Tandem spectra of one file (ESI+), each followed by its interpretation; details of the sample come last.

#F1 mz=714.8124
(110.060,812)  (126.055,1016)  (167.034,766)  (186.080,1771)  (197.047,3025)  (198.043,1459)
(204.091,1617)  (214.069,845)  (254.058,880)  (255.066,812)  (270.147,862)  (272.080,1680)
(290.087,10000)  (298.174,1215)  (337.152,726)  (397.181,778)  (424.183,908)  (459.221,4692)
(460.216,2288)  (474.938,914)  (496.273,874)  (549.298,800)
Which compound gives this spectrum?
By mass alone: 126.055 C6H8NO2+, 110.060 C6H8NO+. No formula scored well. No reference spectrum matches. Eluted at 2.5 min.

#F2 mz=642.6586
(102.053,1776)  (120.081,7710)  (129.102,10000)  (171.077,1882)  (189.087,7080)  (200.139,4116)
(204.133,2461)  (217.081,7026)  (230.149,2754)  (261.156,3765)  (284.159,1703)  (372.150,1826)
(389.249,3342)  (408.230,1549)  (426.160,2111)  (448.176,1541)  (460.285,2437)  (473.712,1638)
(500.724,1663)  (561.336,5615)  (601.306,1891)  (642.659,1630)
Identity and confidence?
By mass alone: 171.077 C7H11N2O3+, 120.081 C8H10N+. No formula scored well. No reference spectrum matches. Eluted at 2.8 min.

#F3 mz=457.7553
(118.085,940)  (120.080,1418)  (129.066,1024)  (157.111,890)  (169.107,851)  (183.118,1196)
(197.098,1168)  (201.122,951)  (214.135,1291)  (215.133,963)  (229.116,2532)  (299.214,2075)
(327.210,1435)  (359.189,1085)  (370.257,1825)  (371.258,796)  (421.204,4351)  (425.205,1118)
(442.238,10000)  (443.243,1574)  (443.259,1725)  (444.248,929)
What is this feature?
By mass alone: 129.066 C5H9N2O2+. No formula scored well. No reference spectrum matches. Eluted at 2.9 min.

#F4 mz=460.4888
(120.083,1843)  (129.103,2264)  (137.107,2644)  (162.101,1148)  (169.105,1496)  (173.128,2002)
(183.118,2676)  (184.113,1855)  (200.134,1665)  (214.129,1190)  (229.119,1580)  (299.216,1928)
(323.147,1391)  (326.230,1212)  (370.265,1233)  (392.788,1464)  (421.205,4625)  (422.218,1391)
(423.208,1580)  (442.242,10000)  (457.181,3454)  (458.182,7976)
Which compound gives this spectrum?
By mass alone: 137.107 C8H13N2+, 129.103 C6H13N2O+. No formula scored well. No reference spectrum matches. Eluted at 2.9 min.

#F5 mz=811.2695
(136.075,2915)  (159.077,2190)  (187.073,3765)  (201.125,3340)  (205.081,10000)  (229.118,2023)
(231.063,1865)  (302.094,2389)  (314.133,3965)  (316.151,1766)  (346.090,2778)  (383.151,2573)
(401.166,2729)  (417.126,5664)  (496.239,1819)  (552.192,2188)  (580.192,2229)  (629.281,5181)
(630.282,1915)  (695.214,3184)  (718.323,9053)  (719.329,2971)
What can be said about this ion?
By mass alone: 159.077 C6H11N2O3+. No formula scored well. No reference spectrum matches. Eluted at 3.0 min.

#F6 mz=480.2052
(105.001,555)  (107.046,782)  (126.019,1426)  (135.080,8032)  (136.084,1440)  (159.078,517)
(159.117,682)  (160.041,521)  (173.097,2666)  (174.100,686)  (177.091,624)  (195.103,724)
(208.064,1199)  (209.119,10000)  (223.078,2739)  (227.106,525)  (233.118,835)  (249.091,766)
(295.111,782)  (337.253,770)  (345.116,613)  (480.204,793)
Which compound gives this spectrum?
By mass alone: 159.117 C12H15+, 126.019 C5H4NO3+. No formula scored well. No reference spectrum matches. Eluted at 4.0 min.

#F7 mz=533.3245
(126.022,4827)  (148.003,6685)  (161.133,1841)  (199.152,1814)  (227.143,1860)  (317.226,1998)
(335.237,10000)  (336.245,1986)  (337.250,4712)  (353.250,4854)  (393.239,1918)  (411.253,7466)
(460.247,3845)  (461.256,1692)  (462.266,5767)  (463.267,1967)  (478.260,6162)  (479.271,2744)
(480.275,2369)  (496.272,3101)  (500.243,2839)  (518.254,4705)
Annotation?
C26H49N2O7S+; most likely C26H45NO7S as [M+NH4]+. No structure assigned. Class: Steroids and steroid derivatives. A better scan would help confirm this. (p = 0.90). Eluted at 4.1 min.
Chance of each structure for C26H45NO7S [M+NH4]+: taurohyocholic acid, CC(CCC(=O)NCCS(=O)(=O)O)C1CCC2C3C(O)C(O)C4CC(O)CCC4(C)C3CCC12C, p=24%; CC(CCC(=O)NCCS(=O)(=O)O)C1CCC2C3(O)CCC4CC(O)CCC4(C)C3CC(O)C12C, p=5%; CC(CCC(=O)NCCS(=O)(=O)O)C1CCC2(O)C3C(O)CC4CC(O)CCC4(C)C3CCC12C, p=4%; other, p=67%
Annotated peaks: 126.022 C2H8NO3S+; 161.133 C12H17+; 199.152 C12H23S+; 227.143 C16H19O+; 317.226 C16H33N2O2S+; 337.250 C19H33N2O3+; 411.253 C18H39N2O6S+; 461.256 C23H41O7S+; 462.266 C26H40NO4S+; 479.271 C26H41NO5S+•

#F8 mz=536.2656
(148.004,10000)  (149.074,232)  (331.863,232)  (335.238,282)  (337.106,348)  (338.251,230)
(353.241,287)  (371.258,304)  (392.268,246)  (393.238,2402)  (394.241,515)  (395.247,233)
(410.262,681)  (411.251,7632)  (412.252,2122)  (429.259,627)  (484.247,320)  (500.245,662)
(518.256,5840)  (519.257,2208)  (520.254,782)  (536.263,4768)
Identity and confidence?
Tentatively CC(CCC(=O)NCCS(=O)(=O)O)C1CCC2C3C(O)CC4CC(O)CCC4(C)C3CC(=O)C12C or a related isomer (C26H43NO7S, [M+Na]+). Class: Steroids and steroid derivatives. (p = 0.62). Eluted at 4.2 min.
Annotated peaks: 411.251 C24H36NaO4+; 518.256 C26H41NNaO6S+; 536.263 C26H43NNaO7S+ (precursor)

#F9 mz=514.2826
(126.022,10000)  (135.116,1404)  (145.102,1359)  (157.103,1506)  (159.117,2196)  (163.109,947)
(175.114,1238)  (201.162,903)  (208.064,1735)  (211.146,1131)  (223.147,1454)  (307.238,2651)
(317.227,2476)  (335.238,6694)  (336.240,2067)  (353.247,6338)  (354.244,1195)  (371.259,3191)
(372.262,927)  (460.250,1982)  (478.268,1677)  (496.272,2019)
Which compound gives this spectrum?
Tentatively 7-oxo-taurodeoxycholate, CC(CCC(=O)NCCS(=O)(=O)O)C1CCC2C3C(=O)CC4CC(O)CCC4(C)C3CC(O)C12C (C26H43NO7S, [M+H]+). Class: Steroids and steroid derivatives. (p = 0.63). Eluted at 4.2 min.
Chance of each structure for C26H43NO7S [M+H]+: 7-oxo-taurodeoxycholate, CC(CCC(=O)NCCS(=O)(=O)O)C1CCC2C3C(=O)CC4CC(O)CCC4(C)C3CC(O)C12C, p=63%; other, p=37%
Annotated peaks: 126.022 C2H8NO3S+; 135.116 C10H15+; 145.102 C11H13+; 159.117 C12H15+; 208.064 C7H14NO4S+; 317.227 C24H29+; 335.238 C24H31O+; 353.247 C24H33O2+; 354.244 C23H32NO2+; 371.259 C24H35O3+; 460.250 C26H38NO4S+; 496.272 C26H42NO6S+

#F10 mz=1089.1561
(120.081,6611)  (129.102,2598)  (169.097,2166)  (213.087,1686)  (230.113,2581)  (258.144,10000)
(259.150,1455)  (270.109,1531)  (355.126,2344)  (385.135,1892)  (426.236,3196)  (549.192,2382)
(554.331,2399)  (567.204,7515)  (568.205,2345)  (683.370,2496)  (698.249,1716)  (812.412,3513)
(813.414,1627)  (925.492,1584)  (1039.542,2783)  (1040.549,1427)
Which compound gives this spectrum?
By mass alone: 169.097 C8H13N2O2+, 129.102 C6H13N2O+, 120.081 C8H10N+. No formula scored well. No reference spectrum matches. Eluted at 5.2 min.

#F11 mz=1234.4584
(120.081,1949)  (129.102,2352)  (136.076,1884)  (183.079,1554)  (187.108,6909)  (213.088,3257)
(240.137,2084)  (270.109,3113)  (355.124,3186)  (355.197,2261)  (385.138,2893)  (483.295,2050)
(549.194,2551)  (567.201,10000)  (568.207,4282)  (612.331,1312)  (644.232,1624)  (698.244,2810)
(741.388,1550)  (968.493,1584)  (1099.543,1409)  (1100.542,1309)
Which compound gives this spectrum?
By mass alone: 136.076 C8H10NO+, 120.081 C8H10N+. No formula scored well. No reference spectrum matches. Eluted at 5.3 min.

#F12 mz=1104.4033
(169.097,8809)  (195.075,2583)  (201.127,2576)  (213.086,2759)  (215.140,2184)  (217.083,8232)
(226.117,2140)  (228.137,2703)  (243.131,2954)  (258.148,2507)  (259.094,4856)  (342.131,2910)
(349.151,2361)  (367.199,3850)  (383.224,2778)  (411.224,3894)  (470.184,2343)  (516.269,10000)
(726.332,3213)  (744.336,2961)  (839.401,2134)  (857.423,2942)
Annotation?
By mass alone: 169.097 C8H13N2O2+. No formula scored well. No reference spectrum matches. Eluted at 5.4 min.

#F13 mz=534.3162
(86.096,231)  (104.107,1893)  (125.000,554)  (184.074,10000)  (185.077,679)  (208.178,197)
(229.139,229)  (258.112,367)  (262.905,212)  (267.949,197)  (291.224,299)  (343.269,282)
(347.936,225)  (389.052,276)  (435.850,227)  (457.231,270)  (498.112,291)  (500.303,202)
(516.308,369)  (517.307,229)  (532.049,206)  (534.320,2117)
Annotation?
Tentatively the lipid PC 18:2 (C26H48NO8P, [M+H]+). (p = 0.55). Eluted at 5.5 min.
Annotated peaks: 104.107 C5H14NO+; 125.000 C2H6O4P+; 184.074 C5H15NO4P+; 534.320 C26H49NO8P+ (precursor)

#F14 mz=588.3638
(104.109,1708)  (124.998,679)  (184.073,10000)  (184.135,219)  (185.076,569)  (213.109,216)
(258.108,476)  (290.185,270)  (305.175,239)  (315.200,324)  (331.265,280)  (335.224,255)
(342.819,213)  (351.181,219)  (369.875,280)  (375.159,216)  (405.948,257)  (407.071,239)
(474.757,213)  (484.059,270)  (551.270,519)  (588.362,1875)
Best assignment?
Probably PC 22:3, C30H54NO8P, as [M+H]+. A better scan would help confirm this. (p = 0.73). Eluted at 5.8 min.
Annotated peaks: 184.073 C5H15NO4P+; 588.362 C30H55NO8P+ (precursor)

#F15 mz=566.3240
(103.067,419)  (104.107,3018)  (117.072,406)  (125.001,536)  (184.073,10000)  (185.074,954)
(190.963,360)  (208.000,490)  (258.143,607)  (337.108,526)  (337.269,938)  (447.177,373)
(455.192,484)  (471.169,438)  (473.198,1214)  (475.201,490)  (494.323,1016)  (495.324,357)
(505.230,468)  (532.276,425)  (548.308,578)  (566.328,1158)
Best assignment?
Tentative composition C30H49NO7P+. (p = 0.61). Eluted at 6.1 min.
Annotated peaks: 104.107 C5H14NO+; 125.001 C2H6O4P+; 184.073 C5H15NO4P+; 208.000 C5H7NO6P+; 566.328 C30H49NO7P+ (precursor)

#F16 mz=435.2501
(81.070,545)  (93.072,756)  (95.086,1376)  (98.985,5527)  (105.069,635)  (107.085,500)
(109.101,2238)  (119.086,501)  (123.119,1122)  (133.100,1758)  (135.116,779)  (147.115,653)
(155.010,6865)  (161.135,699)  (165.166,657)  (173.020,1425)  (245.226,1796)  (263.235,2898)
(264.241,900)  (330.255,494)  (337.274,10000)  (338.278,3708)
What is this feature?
Probably LPA 18:2, C21H39O7P, as [M+H]+. A better scan would help confirm this. (p = 0.71). Eluted at 6.7 min.
Annotated peaks: 81.070 C6H9+; 95.086 C7H11+; 98.985 H4O4P+; 107.085 C8H11+; 109.101 C8H13+; 119.086 C9H11+; 155.010 C3H8O5P+; 173.020 C3H10O6P+; 245.226 C18H29+; 337.274 C21H37O3+

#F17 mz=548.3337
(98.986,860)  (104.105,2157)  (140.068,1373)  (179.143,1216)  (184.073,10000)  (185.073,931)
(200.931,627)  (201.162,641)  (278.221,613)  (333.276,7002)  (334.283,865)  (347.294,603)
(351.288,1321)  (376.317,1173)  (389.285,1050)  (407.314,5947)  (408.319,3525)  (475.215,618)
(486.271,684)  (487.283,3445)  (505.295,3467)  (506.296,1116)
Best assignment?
Tentative composition C27H51NO8P+. Class: Glycerophospholipids. (p = 0.86). Eluted at 6.8 min.
Annotated peaks: 179.143 C12H19O+; 184.073 C5H15NO4P+; 347.294 C23H39O2+; 351.288 C22H39O3+; 407.314 C25H43O4+; 487.283 C25H44O7P+

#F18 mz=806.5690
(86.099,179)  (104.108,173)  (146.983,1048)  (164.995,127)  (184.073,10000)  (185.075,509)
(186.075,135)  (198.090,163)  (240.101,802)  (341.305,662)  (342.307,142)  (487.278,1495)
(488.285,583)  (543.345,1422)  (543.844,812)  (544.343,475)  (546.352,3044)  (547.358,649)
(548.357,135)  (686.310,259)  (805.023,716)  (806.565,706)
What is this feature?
C46H81NO8P+; most likely C46H80NO8P as [M+H]+. No structure assigned. Class: Glycerophospholipids. A better scan would help confirm this. (p = 0.88). Eluted at 7.1 min.
Annotated peaks: 184.073 C5H15NO4P+; 341.305 C21H41O3+; 543.345 C29H52O7P+; 806.565 C46H81NO8P+ (precursor)

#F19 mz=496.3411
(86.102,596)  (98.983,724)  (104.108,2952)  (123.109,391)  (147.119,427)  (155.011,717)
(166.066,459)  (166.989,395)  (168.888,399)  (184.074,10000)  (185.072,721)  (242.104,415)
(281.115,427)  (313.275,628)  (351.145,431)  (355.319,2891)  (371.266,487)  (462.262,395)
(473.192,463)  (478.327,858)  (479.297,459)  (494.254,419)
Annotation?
Composition C24H51NO7P+; not identified further. A better scan would help confirm this. (p = 0.95). Eluted at 7.4 min.
Annotated peaks: 104.108 C5H14NO+; 155.011 C3H8O5P+; 166.066 C12H8N+; 184.074 C5H15NO4P+; 281.115 C11H22O6P+; 313.275 C19H37O3+

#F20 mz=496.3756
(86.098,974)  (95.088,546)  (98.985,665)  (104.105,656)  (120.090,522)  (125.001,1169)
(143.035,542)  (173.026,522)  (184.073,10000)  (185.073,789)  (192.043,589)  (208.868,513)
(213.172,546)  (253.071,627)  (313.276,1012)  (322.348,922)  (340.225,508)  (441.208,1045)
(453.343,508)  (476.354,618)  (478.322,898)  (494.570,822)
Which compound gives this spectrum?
C25H55NO6P+; most likely C25H54NO6P as [M+H]+. No structure assigned. Class: Glycerophospholipids. (p = 0.81). Eluted at 7.9 min.
Chance of each structure for C25H54NO6P [M+H]+: 1-O-Hexadecyl-2-O-methyl-rac-glycero-3-phosphocholine, CCCCCCCCCCCCCCCCOCC(COP(=O)([O-])OCC[N+](C)(C)C)OC, p=30%; 1-O-hexadecyl-2-C-methyl-3-phosphatidylcholine, CCCCCCCCCCCCCCCCOCC(C)(O)COP(=O)([O-])OCC[N+](C)(C)C, p=9%; other, p=61%
Annotated peaks: 98.985 H4O4P+; 184.073 C5H15NO4P+; 192.043 C6H11NO4P+; 313.276 C22H35N+•; 340.225 C15H35NO5P+

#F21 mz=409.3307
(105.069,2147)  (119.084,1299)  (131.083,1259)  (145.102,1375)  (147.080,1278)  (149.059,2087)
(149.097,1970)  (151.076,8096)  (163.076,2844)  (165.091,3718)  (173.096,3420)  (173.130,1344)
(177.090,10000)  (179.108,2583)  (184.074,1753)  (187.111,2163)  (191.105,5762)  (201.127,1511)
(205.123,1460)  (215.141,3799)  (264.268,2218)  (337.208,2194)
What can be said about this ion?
By mass alone: 145.102 C11H13+. No formula scored well. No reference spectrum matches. Eluted at 8.5 min.

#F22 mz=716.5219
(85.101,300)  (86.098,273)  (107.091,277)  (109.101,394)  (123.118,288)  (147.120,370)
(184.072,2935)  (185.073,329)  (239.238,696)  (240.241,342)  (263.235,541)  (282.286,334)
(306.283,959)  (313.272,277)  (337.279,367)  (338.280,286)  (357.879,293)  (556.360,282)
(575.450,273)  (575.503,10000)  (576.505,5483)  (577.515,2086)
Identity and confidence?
Composition C39H75NO8P+; not identified further. Class: Glycerophospholipids. A better scan would help confirm this. (p = 0.98). Eluted at 9.4 min.
Annotated peaks: 239.238 C16H31O+; 575.503 C37H67O4+

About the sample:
Sample origin: Mus musculus
Mass spectrometer: impact
Health: colorectal cancer
Method: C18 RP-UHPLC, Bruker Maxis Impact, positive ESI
Extract: methanol-water (1:1)
Material: caecum tissue
Project: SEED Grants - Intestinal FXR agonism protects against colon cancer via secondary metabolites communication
Keywords: SEED Grants, Mouse, GNPS, Metabolomics
